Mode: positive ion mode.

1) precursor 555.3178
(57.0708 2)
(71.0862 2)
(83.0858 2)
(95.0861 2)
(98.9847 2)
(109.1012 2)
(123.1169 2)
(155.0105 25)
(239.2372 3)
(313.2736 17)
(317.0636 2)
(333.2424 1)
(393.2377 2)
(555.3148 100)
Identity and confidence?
Small ions: 123.1169 C9H15+, 109.1012 C8H13+, 95.0861 C7H11+, 83.0858 C6H11+. No confident formula. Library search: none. tR 6.0 min.

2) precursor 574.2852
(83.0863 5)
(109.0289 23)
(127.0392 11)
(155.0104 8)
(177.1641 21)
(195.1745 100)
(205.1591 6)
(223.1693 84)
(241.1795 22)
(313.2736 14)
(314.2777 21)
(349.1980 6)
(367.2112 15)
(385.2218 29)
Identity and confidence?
Tentative composition C27H44NO12+. Estimated probability 0.81. tR 6.2 min.
Peaks:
  83.0863 C6H11+
  109.0289 C6H5O2+
  127.0392 C6H7O3+
  177.1641 C13H21+
  195.1745 C13H23O+
  205.1591 C14H21O+
  223.1693 C14H23O2+
  241.1795 C14H25O3+
  313.2736 C19H37O3+
  367.2112 C20H31O6+
  385.2218 C20H33O7+

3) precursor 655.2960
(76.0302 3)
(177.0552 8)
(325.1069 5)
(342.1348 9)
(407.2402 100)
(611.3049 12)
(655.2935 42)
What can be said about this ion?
Tentative composition C30H48NaO14+. A better scan would help confirm this. Estimated probability 0.67. tR 6.3 min.
Peaks:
  177.0552 C10H9O3+
  325.1069 C19H17O5+
  407.2402 C21H36NaO6+
  611.3049 C29H48NaO12+ (loss of CO2)
  655.2935 C30H48NaO14+ (precursor)

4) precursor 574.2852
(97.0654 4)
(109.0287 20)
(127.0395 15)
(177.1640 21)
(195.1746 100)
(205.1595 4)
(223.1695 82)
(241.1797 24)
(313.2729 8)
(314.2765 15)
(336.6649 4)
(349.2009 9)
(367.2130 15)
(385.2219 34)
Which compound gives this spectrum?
Tentative composition C27H44NO12+. Estimated probability 0.81. tR 6.2 min.
Peaks:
  97.0654 C6H9O+
  109.0287 C6H5O2+
  127.0395 C6H7O3+
  177.1640 C13H21+
  195.1746 C13H23O+
  223.1695 C14H23O2+
  241.1797 C14H25O3+
  349.2009 C20H29O5+
  367.2130 C20H31O6+
  385.2219 C20H33O7+

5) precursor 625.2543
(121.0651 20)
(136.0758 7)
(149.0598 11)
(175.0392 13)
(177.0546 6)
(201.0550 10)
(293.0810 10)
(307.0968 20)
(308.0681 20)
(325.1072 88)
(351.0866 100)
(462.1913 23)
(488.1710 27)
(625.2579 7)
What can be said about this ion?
Likely Grossamide or its isomer, COc1cc(C2Oc3c(OC)cc(C=CC(=O)NCCc4ccc(O)cc4)cc3C2C(=O)NCCc2ccc(O)cc2)ccc1O or a close isomer (C36H36N2O8, [M+H]+). Likely class: 2-arylbenzofuran flavonoids. Estimated probability 0.86. tR 6.6 min.
Peaks:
  121.0651 C8H9O+
  136.0758 C8H10NO+
  149.0598 C9H9O2+
  175.0392 C10H7O3+
  177.0546 C10H9O3+
  201.0550 C12H9O3+
  293.0810 C18H13O4+
  307.0968 C19H15O4+
  308.0681 C18H12O5+•
  325.1072 C19H17O5+
  351.0866 C20H15O6+
  462.1913 C27H28NO6+
  488.1710 C28H26NO7+
  625.2579 C36H37N2O8+ (precursor)
Possible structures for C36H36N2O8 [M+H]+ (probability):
  Grossamide or its isomer, COc1cc(C2Oc3c(OC)cc(C=CC(=O)NCCc4ccc(O)cc4)cc3C2C(=O)NCCc2ccc(O)cc2)ccc1O, p=0.37
  COc1cc(C=C(C(=O)NCCc2ccc(O)cc2)C(=Cc2ccc(O)c(OC)c2)C(=O)NCCc2ccc(O)cc2)ccc1O, p=0.05
  COc1cc(O)cc(C2Oc3c(OC)cc(C=CC(=O)NCCc4ccc(O)cc4)cc3C2C(=O)NCCc2ccc(O)cc2)c1, p=0.03
  something else, p=0.55

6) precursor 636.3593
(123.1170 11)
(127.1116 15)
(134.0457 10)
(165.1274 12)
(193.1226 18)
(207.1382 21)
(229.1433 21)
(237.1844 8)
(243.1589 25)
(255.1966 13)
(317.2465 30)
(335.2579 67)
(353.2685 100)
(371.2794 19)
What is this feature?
C30H54NO13+; most likely C30H50O13 as [M+NH4]+. No structure assigned. A better scan would help confirm this. Estimated probability 0.77. tR 6.2 min.
Peaks:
  123.1170 C9H15+
  127.1116 C8H15O+
  165.1274 C11H17O+
  193.1226 C12H17O2+
  207.1382 C13H19O2+
  229.1433 C12H21O4+
  237.1844 C15H25O2+
  243.1589 C13H23O4+
  255.1966 C15H27O3+
  335.2579 C21H35O3+
  353.2685 C21H37O4+
  371.2794 C21H39O5+

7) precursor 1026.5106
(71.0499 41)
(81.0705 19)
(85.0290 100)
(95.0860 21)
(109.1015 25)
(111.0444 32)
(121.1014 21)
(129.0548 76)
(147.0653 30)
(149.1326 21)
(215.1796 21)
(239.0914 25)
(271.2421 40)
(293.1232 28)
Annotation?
[M+NH4]+ of C47H76O23; a weak lead is C=CC(C)(CCC=C(C)CCC=C(C)CCC=C(C)COC1OC(COC(=O)CC(=O)O)C(OC2OC(C)C(O)C(O)C2O)C(O)C1O)OC1OC(CO)C(OC2OC(C)C(O)C(O)C2O)C(O)C1O or something close to it. Likely class: Prenol lipids. Estimated probability 0.52. tR 6.0 min.
Peaks:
  71.0499 C4H7O+
  81.0705 C6H9+
  85.0290 C4H5O2+
  95.0860 C7H11+
  109.1015 C8H13+
  111.0444 C6H7O2+
  121.1014 C9H13+
  129.0548 C6H9O3+
  147.0653 C6H11O4+
  149.1326 C11H17+
  215.1796 C16H23+
  239.0914 C12H15O5+
  271.2421 C20H31+
  293.1232 C12H21O8+
Possible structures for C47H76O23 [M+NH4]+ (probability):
  C=CC(C)(CCC=C(C)CCC=C(C)CCC=C(C)COC1OC(COC(=O)CC(=O)O)C(OC2OC(C)C(O)C(O)C2O)C(O)C1O)OC1OC(CO)C(OC2OC(C)C(O)C(O)C2O)C(O)C1O, p=0.40
  Nicotianoside IV, C=CC(C)(CCC=C(C)CCC=C(C)CCC=C(C)COC1OC(CO)C(OC2OC(C)C(O)C(O)C2O)C(O)C1O)OC1OC(COC(=O)CC(=O)O)C(OC2OC(C)C(O)C(O)C2O)C(O)C1O, p=0.14
  something else, p=0.46

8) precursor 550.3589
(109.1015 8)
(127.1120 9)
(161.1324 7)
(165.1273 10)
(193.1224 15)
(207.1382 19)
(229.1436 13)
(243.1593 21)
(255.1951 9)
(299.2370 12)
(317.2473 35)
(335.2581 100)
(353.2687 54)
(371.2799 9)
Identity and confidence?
C27H52NO10+; most likely C27H48O10 as [M+NH4]+. No structure assigned. Estimated probability 0.98. tR 5.9 min.
Peaks:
  109.1015 C8H13+
  127.1120 C8H15O+
  161.1324 C12H17+
  165.1273 C11H17O+
  193.1224 C12H17O2+
  207.1382 C13H19O2+
  229.1436 C12H21O4+
  243.1593 C13H23O4+
  255.1951 C15H27O3+
  299.2370 C21H31O+
  353.2687 C21H37O4+
  371.2799 C21H39O5+

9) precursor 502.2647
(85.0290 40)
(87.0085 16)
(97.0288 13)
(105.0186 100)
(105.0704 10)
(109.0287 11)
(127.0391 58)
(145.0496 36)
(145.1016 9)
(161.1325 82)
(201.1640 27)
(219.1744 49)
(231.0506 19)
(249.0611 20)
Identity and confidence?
C24H40NO10+; most likely C24H36O10 as [M+NH4]+. No structure assigned. A better scan would help confirm this. Estimated probability 0.92. tR 6.4 min.
Peaks:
  85.0290 C4H5O2+
  87.0085 C3H3O3+
  97.0288 C5H5O2+
  105.0186 C3H5O4+
  105.0704 C8H9+
  109.0287 C6H5O2+
  127.0391 C6H7O3+
  145.0496 C6H9O4+
  145.1016 C11H13+
  161.1325 C12H17+
  201.1640 C15H21+
  219.1744 C15H23O+
  231.0506 C9H11O7+
  249.0611 C9H13O8+

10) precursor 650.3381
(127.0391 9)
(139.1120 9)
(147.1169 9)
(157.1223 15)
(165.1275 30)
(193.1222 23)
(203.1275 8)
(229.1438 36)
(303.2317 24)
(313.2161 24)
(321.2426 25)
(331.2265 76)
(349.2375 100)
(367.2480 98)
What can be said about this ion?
C30H52NO14+; most likely C30H48O14 as [M+NH4]+. No structure assigned. Estimated probability 0.80. tR 6.3 min.
Peaks:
  127.0391 C6H7O3+
  139.1120 C9H15O+
  147.1169 C11H15+
  157.1223 C9H17O2+
  165.1275 C11H17O+
  193.1222 C12H17O2+
  203.1275 C10H19O4+
  229.1438 C12H21O4+
  303.2317 C20H31O2+
  313.2161 C21H29O2+
  321.2426 C20H33O3+
  331.2265 C21H31O3+
  349.2375 C21H33O4+
  367.2480 C21H35O5+

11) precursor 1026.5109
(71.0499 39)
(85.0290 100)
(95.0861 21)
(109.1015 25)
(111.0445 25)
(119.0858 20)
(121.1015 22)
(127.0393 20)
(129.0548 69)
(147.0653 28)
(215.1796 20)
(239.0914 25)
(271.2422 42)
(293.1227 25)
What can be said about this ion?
[M+NH4]+ of C47H76O23; a weak lead is C=CC(C)(CCC=C(C)CCC=C(C)CCC=C(C)COC1OC(COC(=O)CC(=O)O)C(OC2OC(C)C(O)C(O)C2O)C(O)C1O)OC1OC(CO)C(OC2OC(C)C(O)C(O)C2O)C(O)C1O or something close to it. Estimated probability 0.52. tR 6.0 min.
Peaks:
  71.0499 C4H7O+
  85.0290 C4H5O2+
  95.0861 C7H11+
  109.1015 C8H13+
  111.0445 C6H7O2+
  119.0858 C9H11+
  121.1015 C9H13+
  127.0393 C6H7O3+
  129.0548 C6H9O3+
  147.0653 C6H11O4+
  215.1796 C16H23+
  239.0914 C12H15O5+
  271.2422 C20H31+
  293.1227 C12H21O8+
Possible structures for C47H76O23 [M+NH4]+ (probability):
  C=CC(C)(CCC=C(C)CCC=C(C)CCC=C(C)COC1OC(COC(=O)CC(=O)O)C(OC2OC(C)C(O)C(O)C2O)C(O)C1O)OC1OC(CO)C(OC2OC(C)C(O)C(O)C2O)C(O)C1O, p=0.40
  Nicotianoside IV, C=CC(C)(CCC=C(C)CCC=C(C)CCC=C(C)COC1OC(CO)C(OC2OC(C)C(O)C(O)C2O)C(O)C1O)OC1OC(COC(=O)CC(=O)O)C(OC2OC(C)C(O)C(O)C2O)C(O)C1O, p=0.14
  something else, p=0.46

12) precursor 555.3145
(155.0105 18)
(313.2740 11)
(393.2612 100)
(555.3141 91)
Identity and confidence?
Neutral losses: C6H10O5 to 393.2612. Formula candidates: C27H48NaO10+, score 0.67. Top candidate: [M+Na]+ of C27H48O10. If C27H48NaO10+: assigned ions: 393.2612 C21H38NaO5+, 313.2740 C19H37O3+. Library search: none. tR 6.5 min.

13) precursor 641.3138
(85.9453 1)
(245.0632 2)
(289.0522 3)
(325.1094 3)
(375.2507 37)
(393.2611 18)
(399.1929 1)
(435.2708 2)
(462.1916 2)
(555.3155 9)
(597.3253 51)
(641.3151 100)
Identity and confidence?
C30H50NaO13+; most likely C30H50O13 as [M+Na]+. No structure assigned. Estimated probability 0.79. tR 6.0 min.
Peaks:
  375.2507 C21H36NaO4+
  393.2611 C21H38NaO5+
  555.3155 C27H48NaO10+ (loss of C3H2O3)
  597.3253 C29H50NaO11+ (loss of CO2)
  641.3151 C30H50NaO13+ (precursor)

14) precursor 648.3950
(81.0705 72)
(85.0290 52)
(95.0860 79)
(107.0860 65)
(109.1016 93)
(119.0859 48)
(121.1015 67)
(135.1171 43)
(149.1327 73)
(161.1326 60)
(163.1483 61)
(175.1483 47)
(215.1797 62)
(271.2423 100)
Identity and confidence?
[M+NH4]+ of C32H54O12; a weak lead is Lyciumoside I, C=CC(C)(CCC=C(C)CCC=C(C)CCC=C(C)COC1OC(CO)C(O)C(O)C1O)OC1OC(CO)C(O)C(O)C1O or something close to it. Likely class: Prenol lipids. Estimated probability 0.54. tR 6.1 min.
Peaks:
  81.0705 C6H9+
  85.0290 C4H5O2+
  95.0860 C7H11+
  107.0860 C8H11+
  109.1016 C8H13+
  119.0859 C9H11+
  121.1015 C9H13+
  135.1171 C10H15+
  149.1327 C11H17+
  161.1326 C12H17+
  163.1483 C12H19+
  175.1483 C13H19+
  215.1797 C16H23+
  271.2423 C20H31+

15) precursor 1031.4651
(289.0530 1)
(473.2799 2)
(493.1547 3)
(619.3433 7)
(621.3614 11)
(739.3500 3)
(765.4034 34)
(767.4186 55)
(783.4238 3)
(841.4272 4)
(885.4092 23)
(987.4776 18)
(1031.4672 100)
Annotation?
Likely Nicotianoside IV, C=CC(C)(CCC=C(C)CCC=C(C)CCC=C(C)COC1OC(CO)C(OC2OC(C)C(O)C(O)C2O)C(O)C1O)OC1OC(COC(=O)CC(=O)O)C(OC2OC(C)C(O)C(O)C2O)C(O)C1O or a close isomer (C47H76O23, [M+Na]+). Estimated probability 0.80. tR 6.0 min.
Peaks:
  621.3614 C32H54NaO10+
  739.3500 C35H56NaO15+
  765.4034 C38H62NaO14+
  767.4186 C38H64NaO14+
  783.4238 C33H67O20+
  841.4272 C35H69O22+
  885.4092 C41H66NaO19+
  987.4776 C46H76NaO21+ (loss of CO2)
  1031.4672 C47H76NaO23+ (precursor)
Possible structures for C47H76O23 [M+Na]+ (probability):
  C=CC(C)(CCC=C(C)CCC=C(C)CCC=C(C)COC1OC(COC(=O)CC(=O)O)C(OC2OC(C)C(O)C(O)C2O)C(O)C1O)OC1OC(CO)C(OC2OC(C)C(O)C(O)C2O)C(O)C1O, p=0.30
  Nicotianoside IV, C=CC(C)(CCC=C(C)CCC=C(C)CCC=C(C)COC1OC(CO)C(OC2OC(C)C(O)C(O)C2O)C(O)C1O)OC1OC(COC(=O)CC(=O)O)C(OC2OC(C)C(O)C(O)C2O)C(O)C1O, p=0.21
  something else, p=0.49

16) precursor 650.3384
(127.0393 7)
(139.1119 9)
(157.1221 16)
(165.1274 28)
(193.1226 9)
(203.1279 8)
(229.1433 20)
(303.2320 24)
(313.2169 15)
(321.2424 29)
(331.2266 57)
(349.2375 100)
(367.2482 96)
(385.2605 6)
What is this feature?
C30H52NO14+; most likely C30H48O14 as [M+NH4]+. No structure assigned. Estimated probability 0.79. tR 6.3 min.
Peaks:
  127.0393 C6H7O3+
  139.1119 C9H15O+
  157.1221 C9H17O2+
  165.1274 C11H17O+
  193.1226 C12H17O2+
  203.1279 C10H19O4+
  229.1433 C12H21O4+
  303.2320 C20H31O2+
  313.2169 C21H29O2+
  321.2424 C20H33O3+
  331.2266 C21H31O3+
  349.2375 C21H33O4+
  367.2482 C21H35O5+

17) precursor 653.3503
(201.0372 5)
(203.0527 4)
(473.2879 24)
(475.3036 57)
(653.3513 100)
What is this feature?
[M+Na]+ of C32H54O12; a weak lead is Lyciumoside I, C=CC(C)(CCC=C(C)CCC=C(C)CCC=C(C)COC1OC(CO)C(O)C(O)C1O)OC1OC(CO)C(O)C(O)C1O or something close to it. Estimated probability 0.60. tR 6.1 min.
Peaks:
  201.0372 C6H10NaO6+
  203.0527 C6H12NaO6+
  473.2879 C26H42NaO6+
  475.3036 C26H44NaO6+
  653.3513 C32H54NaO12+ (precursor)
Possible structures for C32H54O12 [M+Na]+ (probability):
  Lyciumoside I, C=CC(C)(CCC=C(C)CCC=C(C)CCC=C(C)COC1OC(CO)C(O)C(O)C1O)OC1OC(CO)C(O)C(O)C1O, p=0.06
  CC(=CCCC(C)=CCOC1OC(CO)C(O)C(O)C1O)CCC=C(C)CCC=C(C)COC1OC(CO)C(O)C(O)C1O, p=0.04
  something else, p=0.90

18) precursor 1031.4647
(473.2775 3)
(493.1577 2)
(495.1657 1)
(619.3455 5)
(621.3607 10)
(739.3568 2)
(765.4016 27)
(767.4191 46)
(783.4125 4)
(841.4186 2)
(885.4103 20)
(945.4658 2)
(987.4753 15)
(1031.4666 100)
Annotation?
Likely Nicotianoside IV, C=CC(C)(CCC=C(C)CCC=C(C)CCC=C(C)COC1OC(CO)C(OC2OC(C)C(O)C(O)C2O)C(O)C1O)OC1OC(COC(=O)CC(=O)O)C(OC2OC(C)C(O)C(O)C2O)C(O)C1O or a close isomer (C47H76O23, [M+Na]+). Estimated probability 0.80. tR 6.0 min.
Peaks:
  619.3455 C32H52NaO10+
  621.3607 C32H54NaO10+
  767.4191 C38H64NaO14+
  783.4125 C38H64NaO15+
  841.4186 C40H66NaO17+
  885.4103 C41H66NaO19+
  1031.4666 C47H76NaO23+ (precursor)
Possible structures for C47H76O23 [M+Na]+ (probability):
  C=CC(C)(CCC=C(C)CCC=C(C)CCC=C(C)COC1OC(COC(=O)CC(=O)O)C(OC2OC(C)C(O)C(O)C2O)C(O)C1O)OC1OC(CO)C(OC2OC(C)C(O)C(O)C2O)C(O)C1O, p=0.30
  Nicotianoside IV, C=CC(C)(CCC=C(C)CCC=C(C)CCC=C(C)COC1OC(CO)C(OC2OC(C)C(O)C(O)C2O)C(O)C1O)OC1OC(COC(=O)CC(=O)O)C(OC2OC(C)C(O)C(O)C2O)C(O)C1O, p=0.21
  something else, p=0.49

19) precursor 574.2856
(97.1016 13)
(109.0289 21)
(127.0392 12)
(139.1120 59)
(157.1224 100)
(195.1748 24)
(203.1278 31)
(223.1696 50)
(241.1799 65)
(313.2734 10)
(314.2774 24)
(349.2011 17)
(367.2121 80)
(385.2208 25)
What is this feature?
Tentative composition C27H44NO12+. Estimated probability 0.81. tR 6.4 min.
Peaks:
  97.1016 C7H13+
  109.0289 C6H5O2+
  127.0392 C6H7O3+
  139.1120 C9H15O+
  157.1224 C9H17O2+
  195.1748 C13H23O+
  203.1278 C10H19O4+
  223.1696 C14H23O2+
  241.1799 C14H25O3+
  313.2734 C19H37O3+
  349.2011 C20H29O5+
  367.2121 C20H31O6+

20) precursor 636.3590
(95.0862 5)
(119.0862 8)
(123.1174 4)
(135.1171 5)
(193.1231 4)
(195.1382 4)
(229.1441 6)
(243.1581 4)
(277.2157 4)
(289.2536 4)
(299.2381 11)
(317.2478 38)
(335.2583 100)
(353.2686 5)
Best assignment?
C30H54NO13+; most likely C30H50O13 as [M+NH4]+. No structure assigned. Estimated probability 0.85. tR 6.1 min.
Peaks:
  95.0862 C7H11+
  119.0862 C9H11+
  135.1171 C10H15+
  193.1231 C12H17O2+
  195.1382 C12H19O2+
  229.1441 C12H21O4+
  277.2157 C18H29O2+
  289.2536 C20H33O+
  299.2381 C21H31O+
  317.2478 C21H33O2+
  335.2583 C21H35O3+
  353.2686 C21H37O4+

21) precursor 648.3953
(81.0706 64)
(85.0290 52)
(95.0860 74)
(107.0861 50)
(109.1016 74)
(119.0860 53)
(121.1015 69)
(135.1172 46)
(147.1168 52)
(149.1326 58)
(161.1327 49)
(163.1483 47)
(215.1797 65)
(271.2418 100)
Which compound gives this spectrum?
[M+NH4]+ of C32H54O12; a weak lead is Lyciumoside I, C=CC(C)(CCC=C(C)CCC=C(C)CCC=C(C)COC1OC(CO)C(O)C(O)C1O)OC1OC(CO)C(O)C(O)C1O or something close to it. Likely class: Prenol lipids. Estimated probability 0.54. tR 6.1 min.
Peaks:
  81.0706 C6H9+
  85.0290 C4H5O2+
  95.0860 C7H11+
  107.0861 C8H11+
  109.1016 C8H13+
  119.0860 C9H11+
  121.1015 C9H13+
  135.1172 C10H15+
  147.1168 C11H15+
  149.1326 C11H17+
  161.1327 C12H17+
  163.1483 C12H19+
  215.1797 C16H23+
  271.2418 C20H31+

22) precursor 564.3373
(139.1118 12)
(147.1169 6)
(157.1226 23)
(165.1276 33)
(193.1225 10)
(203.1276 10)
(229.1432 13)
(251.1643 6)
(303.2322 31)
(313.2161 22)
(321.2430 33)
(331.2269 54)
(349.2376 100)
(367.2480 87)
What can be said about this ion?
C27H50NO11+; most likely C27H46O11 as [M+NH4]+. No structure assigned. Estimated probability 0.94. tR 6.0 min.
Peaks:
  139.1118 C9H15O+
  147.1169 C11H15+
  157.1226 C9H17O2+
  165.1276 C11H17O+
  193.1225 C12H17O2+
  203.1276 C10H19O4+
  229.1432 C12H21O4+
  251.1643 C15H23O3+
  303.2322 C20H31O2+
  321.2430 C20H33O3+
  367.2480 C21H35O5+

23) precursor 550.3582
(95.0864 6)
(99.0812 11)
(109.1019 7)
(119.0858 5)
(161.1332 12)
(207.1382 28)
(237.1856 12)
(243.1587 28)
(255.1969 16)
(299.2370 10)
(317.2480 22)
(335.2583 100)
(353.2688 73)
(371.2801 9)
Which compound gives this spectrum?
C27H52NO10+; most likely C27H48O10 as [M+NH4]+. No structure assigned. Estimated probability 0.97. tR 6.1 min.
Peaks:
  95.0864 C7H11+
  99.0812 C6H11O+
  109.1019 C8H13+
  119.0858 C9H11+
  161.1332 C12H17+
  207.1382 C13H19O2+
  237.1856 C15H25O2+
  243.1587 C13H23O4+
  299.2370 C21H31O+
  353.2688 C21H37O4+
  371.2801 C21H39O5+

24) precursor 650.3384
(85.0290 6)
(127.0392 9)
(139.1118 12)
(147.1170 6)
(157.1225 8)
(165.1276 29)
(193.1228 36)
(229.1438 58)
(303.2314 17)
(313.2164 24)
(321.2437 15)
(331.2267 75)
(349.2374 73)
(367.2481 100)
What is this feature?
C30H52NO14+; most likely C30H48O14 as [M+NH4]+. No structure assigned. Estimated probability 0.80. tR 6.2 min.
Peaks:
  85.0290 C4H5O2+
  127.0392 C6H7O3+
  139.1118 C9H15O+
  147.1170 C11H15+
  157.1225 C9H17O2+
  165.1276 C11H17O+
  193.1228 C12H17O2+
  229.1438 C12H21O4+
  303.2314 C20H31O2+
  313.2164 C21H29O2+
  321.2437 C20H33O3+
  331.2267 C21H31O3+
  349.2374 C21H33O4+
  367.2481 C21H35O5+

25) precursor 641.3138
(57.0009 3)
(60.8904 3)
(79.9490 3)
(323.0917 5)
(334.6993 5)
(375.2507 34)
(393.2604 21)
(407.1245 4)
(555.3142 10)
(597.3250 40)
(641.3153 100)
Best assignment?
C30H50NaO13+; most likely C30H50O13 as [M+Na]+. No structure assigned. Estimated probability 0.78. tR 6.1 min.
Peaks:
  323.0917 C19H15O5+
  375.2507 C21H36NaO4+
  555.3142 C27H48NaO10+ (loss of C3H2O3)
  597.3250 C29H50NaO11+ (loss of CO2)
  641.3153 C30H50NaO13+ (precursor)

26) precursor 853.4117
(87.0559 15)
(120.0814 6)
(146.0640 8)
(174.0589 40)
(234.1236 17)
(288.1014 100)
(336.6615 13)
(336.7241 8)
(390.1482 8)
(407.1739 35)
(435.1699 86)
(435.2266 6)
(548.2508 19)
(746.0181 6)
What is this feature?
Small ions: 120.0814 C8H10N+, 87.0559 C3H7N2O+. No confident formula. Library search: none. tR 6.1 min.

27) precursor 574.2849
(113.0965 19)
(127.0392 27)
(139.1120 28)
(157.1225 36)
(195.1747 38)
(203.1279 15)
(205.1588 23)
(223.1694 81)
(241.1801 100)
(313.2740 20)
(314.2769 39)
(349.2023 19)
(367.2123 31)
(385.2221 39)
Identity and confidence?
Tentative composition C27H44NO12+. Estimated probability 0.81. tR 6.3 min.
Peaks:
  113.0965 C7H13O+
  127.0392 C6H7O3+
  139.1120 C9H15O+
  157.1225 C9H17O2+
  195.1747 C13H23O+
  203.1279 C10H19O4+
  205.1588 C14H21O+
  223.1694 C14H23O2+
  241.1801 C14H25O3+
  313.2740 C19H37O3+
  349.2023 C20H29O5+
  367.2123 C20H31O6+
  385.2221 C20H33O7+

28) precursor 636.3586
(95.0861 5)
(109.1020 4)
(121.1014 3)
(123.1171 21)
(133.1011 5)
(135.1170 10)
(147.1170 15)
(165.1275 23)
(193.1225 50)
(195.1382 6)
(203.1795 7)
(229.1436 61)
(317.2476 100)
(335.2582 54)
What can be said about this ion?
C30H54NO13+; most likely C30H50O13 as [M+NH4]+. No structure assigned. A better scan would help confirm this. Estimated probability 0.80. tR 6.0 min.
Peaks:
  95.0861 C7H11+
  123.1171 C9H15+
  133.1011 C10H13+
  135.1170 C10H15+
  147.1170 C11H15+
  165.1275 C11H17O+
  193.1225 C12H17O2+
  195.1382 C12H19O2+
  203.1795 C15H23+
  229.1436 C12H21O4+
  317.2476 C21H33O2+
  335.2582 C21H35O3+

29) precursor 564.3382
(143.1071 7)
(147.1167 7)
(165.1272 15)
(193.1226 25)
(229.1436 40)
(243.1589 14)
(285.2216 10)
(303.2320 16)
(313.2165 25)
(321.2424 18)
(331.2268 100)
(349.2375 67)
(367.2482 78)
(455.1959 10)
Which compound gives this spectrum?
C27H50NO11+; most likely C27H46O11 as [M+NH4]+. No structure assigned. Estimated probability 0.96. tR 5.9 min.
Peaks:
  143.1071 C8H15O2+
  147.1167 C11H15+
  165.1272 C11H17O+
  193.1226 C12H17O2+
  229.1436 C12H21O4+
  243.1589 C13H23O4+
  285.2216 C20H29O+
  303.2320 C20H31O2+
  321.2424 C20H33O3+
  367.2482 C21H35O5+

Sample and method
Organism listed for the study: Viridiplantae
Instrument: Orbitrap Fusion
Study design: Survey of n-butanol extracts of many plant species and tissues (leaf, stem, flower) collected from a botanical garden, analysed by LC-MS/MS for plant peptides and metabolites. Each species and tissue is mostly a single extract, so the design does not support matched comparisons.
Sample: setting: botanical garden, adult live plants
Data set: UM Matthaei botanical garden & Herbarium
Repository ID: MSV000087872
